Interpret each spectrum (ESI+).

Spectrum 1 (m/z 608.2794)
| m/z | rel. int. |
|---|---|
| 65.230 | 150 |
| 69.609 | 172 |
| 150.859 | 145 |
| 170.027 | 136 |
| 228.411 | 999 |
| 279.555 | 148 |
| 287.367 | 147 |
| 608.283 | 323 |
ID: The ion is C25H43KN7O8+. This ion alone may not settle the call. Some main peaks are unassigned, so the spectrum may be mixed. RT 7.6 min. Energy setting: 50.

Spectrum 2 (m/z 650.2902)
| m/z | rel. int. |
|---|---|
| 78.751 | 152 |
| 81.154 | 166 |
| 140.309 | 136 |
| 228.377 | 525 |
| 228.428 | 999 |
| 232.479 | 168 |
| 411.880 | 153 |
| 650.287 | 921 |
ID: The ion is C27H45KN7O9+. This ion alone may not settle the call. Some main peaks are unassigned, so the spectrum may be mixed. RT 7.7 min. Energy setting: 50.

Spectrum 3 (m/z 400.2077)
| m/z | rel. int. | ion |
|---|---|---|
| 67.054 | 87 | C5H7+ |
| 69.070 | 111 | C5H9+ |
| 70.065 | 999 | C4H8N+ |
| 72.081 | 152 | C4H10N+ |
| 82.065 | 95 | C5H8N+ |
| 84.081 | 693 | C5H10N+ |
| 85.040 | 219 | C3H5N2O+ |
| 86.096 | 569 | C5H12N+ |
| 96.080 | 101 | C6H10N+ |
| 110.071 | 361 | C5H8N3+ |
| 110.096 | 75 | C7H12N+ |
| 112.076 | 214 | C6H10NO+ |
| 113.108 | 165 | C6H13N2+ |
| 127.087 | 192 | C6H11N2O+ |
| 141.102 | 323 | C7H13N2O+ |
| 152.143 | 228 | C10H18N+ |
| 155.083 | 125 |  |
| 155.117 | 70 | C8H15N2O+ |
| 156.076 | 62 | C6H10N3O2+ |
| 187.108 | 123 | C8H15N2O3+ |
| 195.149 | 130 | C11H19N2O+ |
| 197.165 | 235 | C11H21N2O+ |
| 225.159 | 711 | C12H21N2O2+ (loss of C6H9NO5) |
| 268.201 | 404 | C14H26N3O2+ (loss of C4H4O5) |
| 269.104 | 70 |  |
| 312.192 | 318 | C15H26N3O4+ (loss of C3H4O3) |
ID: Tentative composition C18H30N3O7+. This ion alone may not settle the call. RT 7.7 min. Energy setting: 50.

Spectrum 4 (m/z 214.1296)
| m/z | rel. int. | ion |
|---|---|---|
| 55.054 | 10 |  |
| 60.056 | 26 |  |
| 70.065 | 999 | C4H8N+ (loss of C4H8N4O2) |
| 71.068 | 14 |  |
| 72.081 | 39 |  |
| 85.040 | 64 | C3H5N2O+ (loss of C5H11N3O) |
| 86.043 | 27 |  |
| 86.096 | 14 |  |
| 98.060 | 58 | C5H8NO+ (loss of C3H8N4O) |
| 99.063 | 58 |  |
| 113.035 | 12 |  |
| 116.071 | 36 |  |
| 127.086 | 53 | C6H11N2O+ (loss of C2H5N3O) |
| 128.090 | 101 |  |
| 155.081 | 88 | C7H11N2O2+ (loss of CH5N3) |
| 156.085 | 284 |  |
| 198.107 | 31 |  |
ID: Ion C8H16N5O2+, likely [M+H]+ of C8H15N5O2; structure open. RT 7.8 min. Energy setting: 50.
Candidates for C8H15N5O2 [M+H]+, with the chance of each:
2-[3-[(2S)-3,6-dioxopiperazin-2-yl]propyl]guanidine, NC(N)=NCCCC1NC(=O)CNC1=O 17%
not listed 83%

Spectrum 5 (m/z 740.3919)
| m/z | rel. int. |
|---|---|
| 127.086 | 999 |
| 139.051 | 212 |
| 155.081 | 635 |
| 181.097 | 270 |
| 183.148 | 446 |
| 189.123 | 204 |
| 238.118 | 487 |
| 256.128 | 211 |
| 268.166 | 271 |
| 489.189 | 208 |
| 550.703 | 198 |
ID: Fragments with one fitting formula: 155.081 C7H11N2O2+, 127.086 C6H11N2O+. No formula scored well. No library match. RT 7.8 min. Energy setting: 50.

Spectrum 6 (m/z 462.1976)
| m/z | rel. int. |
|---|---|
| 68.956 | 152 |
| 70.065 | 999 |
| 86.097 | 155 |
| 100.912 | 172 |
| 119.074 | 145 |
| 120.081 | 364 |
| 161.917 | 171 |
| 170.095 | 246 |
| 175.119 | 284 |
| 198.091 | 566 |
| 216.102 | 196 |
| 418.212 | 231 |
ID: Fragments with one fitting formula: 120.081 C8H10N+, 70.065 C4H8N+. No formula scored well. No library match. RT 7.8 min. Energy setting: 50.

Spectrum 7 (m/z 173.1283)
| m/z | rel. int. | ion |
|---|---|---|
| 41.039 | 108 | C3H5+ (loss of C5H12N2O2) |
| 42.034 | 134 | C2H4N+ (loss of C6H13NO2) |
| 44.049 | 520 | C2H6N+ (loss of C6H11NO2) |
| 55.054 | 242 | C4H7+ (loss of C4H10N2O2) |
| 56.049 | 443 | C3H6N+ (loss of C5H11NO2) |
| 58.065 | 205 | C3H8N+ (loss of C5H9NO2) |
| 60.044 | 822 | C2H6NO+ (loss of C6H11NO) |
| 69.070 | 307 | C5H9+ (loss of C3H8N2O2) |
| 70.029 | 111 | C3H4NO+ (loss of C5H13NO) |
| 70.065 | 141 | C4H8N+ (loss of C4H9NO2) |
| 71.073 | 96 |  |
| 72.044 | 67 | C3H6NO+ (loss of C5H11NO) |
| 72.081 | 250 | C4H10N+ (loss of C4H7NO2) |
| 73.040 | 84 | C2H5N2O+ (loss of C6H12O) |
| 74.060 | 159 | C3H8NO+ (loss of C5H9NO) |
| 81.045 | 276 | C4H5N2+ (loss of C4H12O2) |
| 82.065 | 117 | C5H8N+ (loss of C3H9NO2) |
| 84.044 | 485 | C4H6NO+ (loss of C4H11NO) |
| 84.081 | 214 | C5H10N+ (loss of C3H7NO2) |
| 86.096 | 999 | C5H12N+ (loss of C3H5NO2) |
| 87.055 | 401 | C3H7N2O+ (loss of C5H10O) |
| 93.070 | 84 | C7H9+ (loss of CH8N2O2) |
| 95.060 | 324 | C5H7N2+ (loss of C3H10O2) |
| 100.112 | 128 | C6H14N+ (loss of C2H3NO2) |
| 101.071 | 212 | C4H9N2O+ (loss of C4H8O) |
| 108.081 | 145 | C7H10N+ (loss of CH7NO2) |
| 109.076 | 222 | C6H9N2+ (loss of C2H8O2) |
| 110.096 | 372 | C7H12N+ (loss of CH5NO2) |
| 112.075 | 69 | C6H10NO+ (loss of C2H7NO) |
| 112.113 | 112 | C7H14N+ (loss of CH3NO2) |
| 125.071 | 65 | C6H9N2O+ (loss of C2H8O) |
| 128.107 | 957 | C7H14NO+ (loss of CH3NO) |
| 130.050 | 251 |  |
| 137.071 | 278 |  |
| 155.082 | 131 |  |
| 173.129 | 138 | C8H17N2O2+ (precursor) |
ID: Ion C8H17N2O2+, likely [M+H]+ of C8H16N2O2; structure open. RT 7.8 min. Energy setting: 50.

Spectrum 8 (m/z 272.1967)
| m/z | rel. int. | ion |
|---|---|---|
| 55.054 | 193 | C4H7+ |
| 56.049 | 39 |  |
| 58.065 | 176 | C3H8N+ |
| 70.065 | 83 | C4H8N+ |
| 72.081 | 930 | C4H10N+ |
| 75.896 | 21 |  |
| 78.893 | 24 |  |
| 82.065 | 38 |  |
| 84.081 | 999 | C5H10N+ (loss of C8H16N2O3) |
| 86.097 | 62 | C5H12N+ (loss of C8H14N2O3) |
| 95.854 | 22 |  |
| 96.081 | 53 | C6H10N+ (loss of C7H16N2O3) |
| 98.097 | 117 | C6H12N+ (loss of C7H14N2O3) |
| 100.112 | 26 |  |
| 110.096 | 168 | C7H12N+ (loss of C6H14N2O3) |
| 112.112 | 110 | C7H14N+ (loss of C6H12N2O3) |
| 127.123 | 65 | C7H15N2+ (loss of C6H11NO3) |
| 128.107 | 83 | C7H14NO+ (loss of C6H12N2O2) |
| 130.086 | 279 | C6H12NO2+ (loss of C7H14N2O) |
| 142.087 | 23 |  |
| 144.153 | 22 |  |
| 155.118 | 40 | C8H15N2O+ (loss of C5H11NO2) |
| 156.102 | 89 | C8H14NO2+ (loss of C5H12N2O) |
| 173.128 | 505 | C8H17N2O2+ (loss of C5H9NO) |
| 183.112 | 22 |  |
| 237.161 | 57 |  |
| 239.280 | 21 |  |
| 272.196 | 62 | C13H26N3O3+ (precursor) |
ID: Ion C13H26N3O3+, likely [M+H]+ of C13H25N3O3; structure open. Class: Carboxylic acids and derivatives. RT 7.8 min. Energy setting: 50.

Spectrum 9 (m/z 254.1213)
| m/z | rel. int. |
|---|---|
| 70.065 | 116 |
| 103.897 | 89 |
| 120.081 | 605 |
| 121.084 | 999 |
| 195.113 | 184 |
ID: The ion is C12H17N2O4+. What was isolated is the M+1 isotope of that ion. RT 7.8 min. Energy setting: 50.

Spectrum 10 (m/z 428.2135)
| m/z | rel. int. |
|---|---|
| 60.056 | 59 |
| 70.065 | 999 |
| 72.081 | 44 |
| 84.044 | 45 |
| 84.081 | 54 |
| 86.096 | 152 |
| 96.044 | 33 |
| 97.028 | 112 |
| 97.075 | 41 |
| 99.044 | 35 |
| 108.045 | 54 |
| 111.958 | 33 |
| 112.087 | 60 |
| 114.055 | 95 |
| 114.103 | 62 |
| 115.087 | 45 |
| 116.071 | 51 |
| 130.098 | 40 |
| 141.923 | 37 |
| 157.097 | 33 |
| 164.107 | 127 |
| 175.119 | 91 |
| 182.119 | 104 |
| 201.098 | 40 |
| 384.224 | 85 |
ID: Fragments with one fitting formula: 164.107 C10H14NO+, 114.055 C5H8NO2+, 112.087 C5H10N3+, 108.045 C6H6NO+, 97.028 C5H5O2+, 86.096 C5H12N+, 84.081 C5H10N+, 70.065 C4H8N+. Candidate ion formulas, none certain: C18H30N5O7+ (score 0.38, explains 87%). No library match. RT 7.9 min. Energy setting: 50.

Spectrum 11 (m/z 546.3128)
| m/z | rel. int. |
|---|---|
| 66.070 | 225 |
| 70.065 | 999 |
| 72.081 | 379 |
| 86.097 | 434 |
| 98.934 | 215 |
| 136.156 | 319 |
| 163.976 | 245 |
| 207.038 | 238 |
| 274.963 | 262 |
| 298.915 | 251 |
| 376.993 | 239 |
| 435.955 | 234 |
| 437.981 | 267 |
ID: Tentative composition C24H44N5O9+. The call may need more than this one scan. Some main peaks are unassigned, so the spectrum may be mixed. RT 7.9 min. Energy setting: 50.

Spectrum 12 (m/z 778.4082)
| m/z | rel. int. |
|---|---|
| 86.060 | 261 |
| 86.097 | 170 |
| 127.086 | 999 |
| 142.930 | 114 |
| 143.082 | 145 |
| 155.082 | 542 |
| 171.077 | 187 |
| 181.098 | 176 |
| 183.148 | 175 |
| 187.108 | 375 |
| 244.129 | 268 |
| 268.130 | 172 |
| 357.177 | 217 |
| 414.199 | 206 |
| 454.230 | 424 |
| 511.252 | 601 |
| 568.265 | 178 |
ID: Fragments with one fitting formula: 171.077 C7H11N2O3+, 155.082 C7H11N2O2+, 143.082 C6H11N2O2+, 127.086 C6H11N2O+, 86.060 C4H8NO+. No formula scored well. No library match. RT 7.9 min. Energy setting: 50.

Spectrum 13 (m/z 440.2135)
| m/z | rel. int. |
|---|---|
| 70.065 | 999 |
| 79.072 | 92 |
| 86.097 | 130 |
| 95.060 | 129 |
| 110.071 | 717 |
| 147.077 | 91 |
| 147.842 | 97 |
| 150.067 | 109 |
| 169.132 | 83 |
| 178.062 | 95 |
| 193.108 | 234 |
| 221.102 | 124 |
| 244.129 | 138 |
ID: Fragments with one fitting formula: 147.077 C5H11N2O3+, 110.071 C5H8N3+, 95.060 C5H7N2+, 86.097 C5H12N+, 70.065 C4H8N+. Candidate ion formulas, none certain: C19H30N5O7+ (score 0.41, explains 89%). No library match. RT 8.0 min. Energy setting: 50.

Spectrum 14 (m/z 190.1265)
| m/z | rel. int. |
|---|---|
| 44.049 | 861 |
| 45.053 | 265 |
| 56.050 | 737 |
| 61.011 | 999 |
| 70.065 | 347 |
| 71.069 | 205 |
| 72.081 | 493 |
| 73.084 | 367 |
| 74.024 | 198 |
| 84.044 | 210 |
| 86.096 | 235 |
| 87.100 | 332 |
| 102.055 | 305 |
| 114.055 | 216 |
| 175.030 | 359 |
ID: The ion is C8H17N2O3+. What was isolated is the M+1 isotope of that ion. RT 8.0 min. Energy setting: 50.

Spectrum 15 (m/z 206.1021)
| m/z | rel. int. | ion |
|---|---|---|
| 51.914 | 323 |  |
| 56.050 | 424 | C3H6N+ (loss of C5H10O5) |
| 69.034 | 438 | C4H5O+ (loss of C4H11NO4) |
| 70.052 | 343 |  |
| 74.060 | 999 | C3H8NO+ (loss of C5H8O4) |
| 86.060 | 806 | C4H8NO+ (loss of C4H8O4) |
| 97.029 | 390 | C5H5O2+ (loss of C3H11NO3) |
| 112.962 | 390 |  |
| 206.103 | 467 | C8H16NO5+ (precursor) |
ID: Tentative composition C8H16NO5+. RT 8.0 min. Energy setting: 50.

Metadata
MS platform: Thermo Orbitrap Exploris 240
Sample: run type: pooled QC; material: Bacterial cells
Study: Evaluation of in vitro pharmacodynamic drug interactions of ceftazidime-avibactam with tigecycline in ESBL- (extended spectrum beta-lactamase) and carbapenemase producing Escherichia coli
